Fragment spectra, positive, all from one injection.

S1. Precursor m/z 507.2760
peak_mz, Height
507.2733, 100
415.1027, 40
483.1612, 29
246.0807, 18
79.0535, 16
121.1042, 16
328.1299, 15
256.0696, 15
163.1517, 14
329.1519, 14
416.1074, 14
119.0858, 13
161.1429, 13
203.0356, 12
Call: Small ions: 119.0858 C9H11+. Observed at 9.3 min.

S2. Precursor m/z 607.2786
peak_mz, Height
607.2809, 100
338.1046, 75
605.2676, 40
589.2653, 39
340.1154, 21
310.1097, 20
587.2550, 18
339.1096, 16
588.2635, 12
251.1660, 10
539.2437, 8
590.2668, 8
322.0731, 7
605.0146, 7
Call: Precursor loses H2O to 589.2653. Main product ions: 589.2653 C37H37N2O5+, 539.2437 C34H35O6+, 340.1154 C19H18NO5+. Ion formula probably C37H39N2O6+. Observed at 9.5 min.

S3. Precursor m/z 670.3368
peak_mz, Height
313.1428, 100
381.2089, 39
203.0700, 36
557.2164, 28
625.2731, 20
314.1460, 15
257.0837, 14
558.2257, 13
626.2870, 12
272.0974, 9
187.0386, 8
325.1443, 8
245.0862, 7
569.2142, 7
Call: Ion formula probably C40H48NO8+. This ion alone may not settle the call. Observed at 9.6 min.

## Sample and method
Organism or sample type: Citrus sinensis
Mass spectrometer: maXis 4G
Preparation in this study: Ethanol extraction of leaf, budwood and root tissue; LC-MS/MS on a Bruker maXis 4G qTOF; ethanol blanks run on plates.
Setting: orchard grove
Disease rating: 4.5
Strain: Valencia scion
Material: Roots
Health: Sick
Extract: ethanol
Genotype: rootstock Swingle
Project: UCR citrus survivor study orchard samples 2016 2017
